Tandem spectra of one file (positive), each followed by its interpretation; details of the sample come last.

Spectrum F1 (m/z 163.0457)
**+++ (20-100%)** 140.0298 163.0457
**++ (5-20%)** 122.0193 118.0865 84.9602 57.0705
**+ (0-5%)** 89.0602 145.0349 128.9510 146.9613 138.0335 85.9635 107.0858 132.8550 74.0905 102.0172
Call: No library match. Formula: undetermined. Retention time: 2.6 min.

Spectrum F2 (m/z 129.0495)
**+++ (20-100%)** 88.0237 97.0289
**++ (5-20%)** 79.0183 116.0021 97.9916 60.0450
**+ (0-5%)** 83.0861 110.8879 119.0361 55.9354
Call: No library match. Formula: undetermined. Fragments with one fitting formula: 60.0450 C2H6NO+. Retention time: 2.6 min.

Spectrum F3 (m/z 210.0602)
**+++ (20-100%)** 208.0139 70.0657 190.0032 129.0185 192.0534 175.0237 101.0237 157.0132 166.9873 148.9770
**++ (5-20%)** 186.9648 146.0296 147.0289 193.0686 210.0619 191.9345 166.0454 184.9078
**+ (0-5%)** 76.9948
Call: The ion is C6H12NO7+. Retention time: 2.6 min.

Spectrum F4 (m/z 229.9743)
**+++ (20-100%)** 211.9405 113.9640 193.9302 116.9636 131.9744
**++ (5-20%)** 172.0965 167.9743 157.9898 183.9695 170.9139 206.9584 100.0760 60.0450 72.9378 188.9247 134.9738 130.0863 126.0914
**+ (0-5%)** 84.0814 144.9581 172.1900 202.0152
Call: Reads as inorganic or metal-containing ion. Confidence 0.80. Retention time: 2.6 min.

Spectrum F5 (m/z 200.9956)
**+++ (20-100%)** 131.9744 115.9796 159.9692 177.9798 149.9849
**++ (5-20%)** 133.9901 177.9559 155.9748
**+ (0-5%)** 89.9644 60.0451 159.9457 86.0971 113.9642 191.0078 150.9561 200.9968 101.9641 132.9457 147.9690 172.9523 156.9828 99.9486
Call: Reads as inorganic or metal-containing ion. Confidence 0.80. Retention time: 2.6 min.

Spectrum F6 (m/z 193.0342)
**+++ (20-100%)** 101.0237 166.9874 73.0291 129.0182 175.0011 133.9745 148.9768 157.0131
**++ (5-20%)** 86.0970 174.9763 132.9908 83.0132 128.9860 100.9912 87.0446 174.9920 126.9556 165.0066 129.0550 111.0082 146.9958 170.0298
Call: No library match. Formula: undetermined. Neutral losses: 2 H2O to 157.0131, CH2O2 + H2O to 129.0182. Fragments with one fitting formula: 101.0237 C4H5O3+, 87.0446 C4H7O2+, 83.0132 C4H3O2+, 73.0291 C3H5O2+. Retention time: 2.6 min.

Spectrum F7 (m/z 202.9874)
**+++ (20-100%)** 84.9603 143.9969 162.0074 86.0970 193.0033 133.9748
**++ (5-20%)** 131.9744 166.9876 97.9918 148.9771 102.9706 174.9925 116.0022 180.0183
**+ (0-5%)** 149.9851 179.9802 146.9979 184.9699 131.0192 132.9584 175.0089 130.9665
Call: Likely calcium adduct ion: CaC6H3N4O2+. Confidence 0.58. Retention time: 2.6 min.

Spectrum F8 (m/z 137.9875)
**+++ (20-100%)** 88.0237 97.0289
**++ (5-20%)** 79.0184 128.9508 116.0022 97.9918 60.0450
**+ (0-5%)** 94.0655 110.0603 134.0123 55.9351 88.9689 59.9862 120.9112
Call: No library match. Formula: undetermined. Retention time: 2.6 min.

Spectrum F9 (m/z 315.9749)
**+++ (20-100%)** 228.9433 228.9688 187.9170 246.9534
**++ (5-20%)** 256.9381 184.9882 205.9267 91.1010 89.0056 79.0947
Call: Reads as inorganic or metal-containing ion. Confidence 0.80. Retention time: 2.6 min.

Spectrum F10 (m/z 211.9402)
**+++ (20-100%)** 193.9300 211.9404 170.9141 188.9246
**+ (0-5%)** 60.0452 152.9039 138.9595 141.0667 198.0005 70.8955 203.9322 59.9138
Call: Reads as inorganic or metal-containing ion. Confidence 0.80. Retention time: 2.6 min.

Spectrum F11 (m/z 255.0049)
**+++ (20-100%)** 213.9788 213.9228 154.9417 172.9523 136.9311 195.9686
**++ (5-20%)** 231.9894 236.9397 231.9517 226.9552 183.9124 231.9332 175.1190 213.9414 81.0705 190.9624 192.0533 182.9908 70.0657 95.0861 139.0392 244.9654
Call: Reads as inorganic or metal-containing ion. Confidence 0.80. Retention time: 2.7 min.

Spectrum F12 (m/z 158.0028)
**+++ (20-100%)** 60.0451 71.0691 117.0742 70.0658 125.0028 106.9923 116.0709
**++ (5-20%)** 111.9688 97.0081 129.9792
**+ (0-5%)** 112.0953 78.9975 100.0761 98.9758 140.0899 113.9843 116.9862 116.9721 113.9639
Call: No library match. Formula: undetermined. Retention time: 2.7 min.

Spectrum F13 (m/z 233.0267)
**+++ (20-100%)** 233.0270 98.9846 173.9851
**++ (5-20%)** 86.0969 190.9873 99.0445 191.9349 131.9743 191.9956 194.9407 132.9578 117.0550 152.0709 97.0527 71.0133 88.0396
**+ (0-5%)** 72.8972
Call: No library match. Formula: undetermined. Fragments with one fitting formula: 71.0133 C3H3O2+. Retention time: 2.7 min.

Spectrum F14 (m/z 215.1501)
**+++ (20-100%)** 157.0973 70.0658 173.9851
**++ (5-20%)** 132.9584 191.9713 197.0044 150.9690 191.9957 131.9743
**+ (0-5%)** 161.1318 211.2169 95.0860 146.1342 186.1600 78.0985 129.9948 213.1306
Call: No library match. Tentative formulas, best first: C9H19N4O2+ (score 0.09, explains 32%). Fragments with one fitting formula: 157.0973 C7H13N2O2+, 70.0658 C4H8N+. Often a marker: 70.0658 (proline immonium); isomers are possible. Retention time: 2.7 min.

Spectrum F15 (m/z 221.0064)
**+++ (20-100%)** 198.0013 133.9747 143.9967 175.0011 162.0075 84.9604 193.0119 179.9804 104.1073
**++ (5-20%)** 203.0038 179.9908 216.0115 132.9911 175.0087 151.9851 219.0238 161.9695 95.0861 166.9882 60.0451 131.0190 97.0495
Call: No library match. Formula: undetermined. Neutral losses: CO to 193.0119, CH2O2 to 175.0011. Fragments with one fitting formula: 60.0451 C2H6NO+. Retention time: 2.7 min.

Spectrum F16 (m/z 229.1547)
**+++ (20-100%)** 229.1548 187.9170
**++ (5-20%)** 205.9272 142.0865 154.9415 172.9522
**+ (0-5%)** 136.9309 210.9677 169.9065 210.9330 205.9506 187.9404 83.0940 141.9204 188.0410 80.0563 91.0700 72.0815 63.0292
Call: Tentative composition C11H21N2O3+. This spectrum alone may not be enough to confirm it. Retention time: 2.7 min.

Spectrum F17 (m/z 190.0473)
**+++ (20-100%)** 98.9847 [H4O4P+ (loss of C3H9NO2)] 166.9876 173.0210 [C3H10O6P+ (loss of NH3)] 148.9770
**++ (5-20%)** 167.0556 84.9603 130.9666 162.0338 149.0447
**+ (0-5%)** 143.9967 180.0446 125.9863 60.0450 75.0447 121.9664 90.9481 149.0304 131.0532 82.0269
Call: Tentatively Glycerol 3-phosphate, O=P(O)(O)OCC(O)CO or a related isomer (C3H9O6P, [M+NH4]+). Confidence 0.55. Retention time: 2.7 min.
Structure candidates for C3H9O6P [M+NH4]+, most likely first: Glycerol 3-phosphate, O=P(O)(O)OCC(O)CO: 24%; Glycerol 2-phosphate, O=P(O)(O)OC(CO)CO: 24%; 1,1-dihydroxypropan-2-yl dihydrogen phosphate, CC(OP(=O)(O)O)C(O)O: 3%; none of these: 49%

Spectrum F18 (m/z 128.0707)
**+++ (20-100%)** 82.0658 [C5H8N+ (loss of CH2O2)] 128.0709 [C6H10NO2+ (precursor)] 100.0249 118.0353
**++ (5-20%)** 86.9932 82.0000 56.9655 82.0144 100.9915 105.0034 73.0042 83.0862 55.0548 [C4H7+ (loss of C2H3NO2)]
**+ (0-5%)** 59.9100
Call: Likely formula C6H9NO2 ([M+H]+, ion C6H10NO2+). Confidence 0.80. Retention time: 2.7 min.

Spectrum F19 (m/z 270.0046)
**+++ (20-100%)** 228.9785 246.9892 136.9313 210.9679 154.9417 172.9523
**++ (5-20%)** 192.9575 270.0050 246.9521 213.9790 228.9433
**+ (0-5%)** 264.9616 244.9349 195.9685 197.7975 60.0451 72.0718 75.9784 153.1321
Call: Reads as inorganic or metal-containing ion. Confidence 0.80. Retention time: 2.7 min.

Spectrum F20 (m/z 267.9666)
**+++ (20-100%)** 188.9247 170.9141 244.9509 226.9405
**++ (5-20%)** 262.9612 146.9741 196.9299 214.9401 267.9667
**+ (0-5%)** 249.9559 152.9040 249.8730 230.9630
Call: Reads as inorganic or metal-containing ion. Confidence 0.80. Retention time: 2.8 min.

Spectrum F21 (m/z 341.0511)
**+++ (20-100%)** 115.0369 [C3H8NaO3+] 341.0528 [C9H18NaO10S+ (precursor)] 230.9934 249.0041 [C6H10NaO7S+ (loss of C3H8O3)]
**++ (5-20%)** 149.0210 281.0177 212.9828
**+ (0-5%)** 201.0608 [C5H13O8+] 217.8422 175.0450 157.0474 146.9722 228.9779 187.0445 84.9507 291.6865 69.9919 223.7834 84.8644
Call: [M+Na]+ of C9H18O10S; probably O=S(=O)(O)CC1OC(OCC(O)CO)C(O)C(O)C1O or a near isomer. Likely class: Glycerolipids. Confidence 0.70. Retention time: 2.8 min.
Structure candidates for C9H18O10S [M+Na]+, most likely first: O=S(=O)(O)CC1OC(OCC(O)CO)C(O)C(O)C1O: 70%; O=S(=O)(O)CC1OC(OC(CO)CO)C(O)C(O)C1O: 13%; none of these: 17%

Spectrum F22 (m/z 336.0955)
**+++ (20-100%)** 93.0551 [C3H9O3+] 191.0008 [C6H7O5S+] 75.0447 [C3H7O2+] 57.0342 [C3H5O+] 127.0391 [C6H7O3+]
**++ (5-20%)** 98.9847 209.0114 [C6H9O6S+] 265.0373 85.0289 [C4H5O2+] 217.8434 109.0286 [C6H5O2+] 319.0691 110.0325 173.0210 110.0365 242.7221
**+ (0-5%)** 227.0220 [C6H11O7S+] 254.0596 181.1579 262.0405 116.0703 61.0710
Call: Tentatively O=S(=O)(O)CC1OC(OCC(O)CO)C(O)C(O)C1O or a related isomer (C9H18O10S, [M+NH4]+). Likely class: Glycerolipids. Confidence 0.65. Retention time: 2.8 min.
Structure candidates for C9H18O10S [M+NH4]+, most likely first: O=S(=O)(O)CC1OC(OCC(O)CO)C(O)C(O)C1O: 65%; O=S(=O)(O)CC1OC(OC(CO)CO)C(O)C(O)C1O: 9%; none of these: 26%

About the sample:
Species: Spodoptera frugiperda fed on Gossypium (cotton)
MS platform: Q Exactive
Preparation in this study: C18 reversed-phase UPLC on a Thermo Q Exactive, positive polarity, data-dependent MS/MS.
Material: larval midgut content
Method: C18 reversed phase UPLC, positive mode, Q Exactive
Dataset: Massive Cotton pos gutcontent faeces
